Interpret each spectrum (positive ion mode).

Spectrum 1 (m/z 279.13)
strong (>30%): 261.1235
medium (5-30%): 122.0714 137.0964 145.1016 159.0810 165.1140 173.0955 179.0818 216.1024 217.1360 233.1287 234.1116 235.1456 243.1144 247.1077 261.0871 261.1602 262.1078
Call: Low-mass fragments fit 137.0964 C9H13O+. Eluted at 2.7 min.

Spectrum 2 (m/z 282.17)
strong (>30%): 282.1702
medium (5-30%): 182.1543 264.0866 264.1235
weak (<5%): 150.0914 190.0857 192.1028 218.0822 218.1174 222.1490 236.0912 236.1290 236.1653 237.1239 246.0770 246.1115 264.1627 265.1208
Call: Low-mass fragments fit 150.0914 C9H12NO+. Eluted at 2.7 min.

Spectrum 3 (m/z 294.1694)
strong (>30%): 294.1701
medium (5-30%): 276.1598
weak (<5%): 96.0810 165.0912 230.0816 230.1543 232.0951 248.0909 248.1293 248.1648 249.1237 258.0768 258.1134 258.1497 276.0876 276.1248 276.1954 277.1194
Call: Low-mass fragments fit 96.0810 C6H10N+. Eluted at 2.7 min.

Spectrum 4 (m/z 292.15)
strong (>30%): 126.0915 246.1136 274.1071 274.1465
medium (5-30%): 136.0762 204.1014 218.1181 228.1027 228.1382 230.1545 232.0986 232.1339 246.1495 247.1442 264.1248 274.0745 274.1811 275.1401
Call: Reads as calcium adduct ion (CaC11H28N2O2S+). (p = 0.52). Eluted at 2.7 min.

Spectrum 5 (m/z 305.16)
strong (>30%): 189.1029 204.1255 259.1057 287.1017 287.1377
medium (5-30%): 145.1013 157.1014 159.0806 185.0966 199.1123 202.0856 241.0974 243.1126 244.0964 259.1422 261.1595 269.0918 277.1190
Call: No confident match or formula. Eluted at 2.8 min.

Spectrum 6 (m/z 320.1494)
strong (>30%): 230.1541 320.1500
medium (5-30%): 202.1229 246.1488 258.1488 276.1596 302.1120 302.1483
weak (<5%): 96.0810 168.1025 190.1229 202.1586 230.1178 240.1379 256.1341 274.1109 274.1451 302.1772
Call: Not annotated. Eluted at 2.8 min.

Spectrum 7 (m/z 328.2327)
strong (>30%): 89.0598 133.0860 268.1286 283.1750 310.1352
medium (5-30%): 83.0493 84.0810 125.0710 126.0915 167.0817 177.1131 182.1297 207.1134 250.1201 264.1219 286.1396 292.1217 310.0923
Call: Low-mass fragments fit 167.0817 C8H11N2O2+, 126.0915 C7H12NO+, 125.0710 C6H9N2O+, 89.0598 C4H9O2+, 84.0810 C5H10N+, 83.0493 C5H7O+. Commonly read as 89.0598 (polyethylene glycol unit), though other structures fit. Eluted at 2.8 min.

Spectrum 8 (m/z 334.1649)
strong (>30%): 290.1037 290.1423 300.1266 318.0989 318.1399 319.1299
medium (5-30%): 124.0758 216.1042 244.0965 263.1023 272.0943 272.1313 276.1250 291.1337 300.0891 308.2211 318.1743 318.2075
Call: Low-mass fragments fit 124.0758 C7H10NO+. Eluted at 2.8 min.

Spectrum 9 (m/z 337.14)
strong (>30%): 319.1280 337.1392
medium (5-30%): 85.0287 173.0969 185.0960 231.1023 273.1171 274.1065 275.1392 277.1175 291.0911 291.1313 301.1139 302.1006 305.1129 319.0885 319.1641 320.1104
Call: Low-mass fragments fit 85.0287 C4H5O2+. Eluted at 2.8 min.

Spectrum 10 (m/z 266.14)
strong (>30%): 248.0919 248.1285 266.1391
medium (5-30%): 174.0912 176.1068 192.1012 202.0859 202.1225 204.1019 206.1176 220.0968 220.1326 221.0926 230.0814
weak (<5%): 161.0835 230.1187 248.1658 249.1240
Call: Reads as calcium adduct ion (CaC11H25NO2Na+). (p = 0.70). Eluted at 2.8 min.

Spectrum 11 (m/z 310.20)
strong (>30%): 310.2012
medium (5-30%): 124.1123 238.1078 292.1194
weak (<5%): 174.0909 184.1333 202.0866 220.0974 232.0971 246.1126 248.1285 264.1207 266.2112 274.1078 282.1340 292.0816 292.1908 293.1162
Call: Low-mass fragments fit 124.1123 C8H14N+. Eluted at 2.8 min.

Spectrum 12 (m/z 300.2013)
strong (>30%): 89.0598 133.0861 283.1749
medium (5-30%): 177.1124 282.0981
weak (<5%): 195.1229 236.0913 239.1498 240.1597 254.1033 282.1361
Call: Low-mass fragments fit 89.0598 C4H9O2+. Commonly read as 89.0598 (polyethylene glycol unit), though other structures fit. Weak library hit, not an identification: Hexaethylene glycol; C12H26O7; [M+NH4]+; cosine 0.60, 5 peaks. Eluted at 2.8 min.

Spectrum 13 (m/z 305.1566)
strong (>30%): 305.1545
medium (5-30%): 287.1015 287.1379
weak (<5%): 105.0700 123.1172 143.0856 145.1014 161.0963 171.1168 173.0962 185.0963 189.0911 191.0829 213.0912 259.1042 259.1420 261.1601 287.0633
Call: Low-mass fragments fit 171.1168 C13H15+, 143.0856 C11H11+, 123.1172 C9H15+, 105.0700 C8H9+. Eluted at 2.9 min.

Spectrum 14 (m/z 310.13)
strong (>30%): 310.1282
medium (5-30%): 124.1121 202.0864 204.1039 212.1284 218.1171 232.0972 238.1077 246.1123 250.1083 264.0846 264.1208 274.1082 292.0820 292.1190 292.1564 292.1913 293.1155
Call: Low-mass fragments fit 124.1121 C8H14N+. Eluted at 2.9 min.

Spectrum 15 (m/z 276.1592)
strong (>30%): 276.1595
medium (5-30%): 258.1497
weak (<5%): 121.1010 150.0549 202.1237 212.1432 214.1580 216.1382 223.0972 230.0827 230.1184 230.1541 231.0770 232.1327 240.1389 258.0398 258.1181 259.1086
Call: Low-mass fragments fit 121.1010 C9H13+. Eluted at 2.9 min.

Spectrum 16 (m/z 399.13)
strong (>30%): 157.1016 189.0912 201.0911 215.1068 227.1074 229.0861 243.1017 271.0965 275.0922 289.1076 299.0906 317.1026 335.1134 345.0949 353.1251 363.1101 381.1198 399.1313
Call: Reads as calcium adduct ion (CaC15H28O8Na+). (p = 0.84). Eluted at 2.9 min.

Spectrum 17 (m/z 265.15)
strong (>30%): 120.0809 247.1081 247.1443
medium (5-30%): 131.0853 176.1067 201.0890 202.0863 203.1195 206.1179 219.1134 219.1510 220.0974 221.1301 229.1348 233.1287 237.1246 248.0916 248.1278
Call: Low-mass fragments fit 120.0809 C8H10N+. Commonly read as 120.0809 (phenylalanine immonium), though other structures fit. Eluted at 2.9 min.

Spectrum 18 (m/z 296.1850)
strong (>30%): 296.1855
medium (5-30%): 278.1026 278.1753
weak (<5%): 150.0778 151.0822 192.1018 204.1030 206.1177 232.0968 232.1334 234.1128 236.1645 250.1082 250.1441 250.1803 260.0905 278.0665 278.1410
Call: Low-mass fragments fit 150.0778 C6H8N5+. Eluted at 2.9 min.

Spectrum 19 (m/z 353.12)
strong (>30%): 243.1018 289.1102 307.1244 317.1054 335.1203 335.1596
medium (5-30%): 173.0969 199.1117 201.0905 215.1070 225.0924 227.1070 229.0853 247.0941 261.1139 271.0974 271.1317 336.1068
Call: Reads as calcium adduct ion (CaC15H25N2O3S+). (p = 0.66). Eluted at 3.0 min.

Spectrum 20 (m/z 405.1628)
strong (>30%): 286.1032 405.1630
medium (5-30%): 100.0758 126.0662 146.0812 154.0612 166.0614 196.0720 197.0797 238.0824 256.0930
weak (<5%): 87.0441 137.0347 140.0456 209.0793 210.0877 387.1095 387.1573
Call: Low-mass fragments fit 154.0612 C6H8N3O2+, 146.0812 C6H12NO3+, 126.0662 C5H8N3O+, 100.0758 C5H10NO+. Eluted at 3.0 min.

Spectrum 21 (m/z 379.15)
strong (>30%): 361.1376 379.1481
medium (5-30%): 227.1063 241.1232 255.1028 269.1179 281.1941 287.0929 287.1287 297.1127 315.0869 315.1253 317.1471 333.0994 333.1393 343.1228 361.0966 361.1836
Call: Not annotated. Eluted at 3.0 min.

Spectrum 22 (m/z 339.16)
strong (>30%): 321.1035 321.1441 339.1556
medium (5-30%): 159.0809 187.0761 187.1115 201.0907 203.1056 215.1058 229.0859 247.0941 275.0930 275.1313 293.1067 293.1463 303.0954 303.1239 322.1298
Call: Reads as calcium adduct ion (CaC18H28O2Na+). (p = 0.55). Eluted at 3.0 min.

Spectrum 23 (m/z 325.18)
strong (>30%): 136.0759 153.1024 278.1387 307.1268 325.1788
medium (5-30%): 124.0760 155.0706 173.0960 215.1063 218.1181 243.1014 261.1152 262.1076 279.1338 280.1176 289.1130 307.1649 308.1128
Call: Low-mass fragments fit 155.0706 C8H11O3+, 153.1024 C8H13N2O+, 136.0759 C8H10NO+, 124.0760 C7H10NO+. Commonly read as 136.0759 (tyrosine immonium), though other structures fit. Eluted at 3.0 min.

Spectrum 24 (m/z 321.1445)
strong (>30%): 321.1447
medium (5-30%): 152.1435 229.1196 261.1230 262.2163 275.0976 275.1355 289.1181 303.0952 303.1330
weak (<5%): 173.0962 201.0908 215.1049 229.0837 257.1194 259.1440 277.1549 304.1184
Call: Low-mass fragments fit 152.1435 C10H18N+. Eluted at 3.0 min.

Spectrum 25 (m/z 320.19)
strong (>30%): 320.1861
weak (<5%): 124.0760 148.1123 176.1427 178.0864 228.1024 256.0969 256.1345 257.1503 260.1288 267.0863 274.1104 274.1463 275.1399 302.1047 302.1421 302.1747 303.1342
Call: Low-mass fragments fit 148.1123 C10H14N+. Eluted at 3.0 min.

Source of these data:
Source given for the study: environmental samples
Acquired on: Q Exactive
Study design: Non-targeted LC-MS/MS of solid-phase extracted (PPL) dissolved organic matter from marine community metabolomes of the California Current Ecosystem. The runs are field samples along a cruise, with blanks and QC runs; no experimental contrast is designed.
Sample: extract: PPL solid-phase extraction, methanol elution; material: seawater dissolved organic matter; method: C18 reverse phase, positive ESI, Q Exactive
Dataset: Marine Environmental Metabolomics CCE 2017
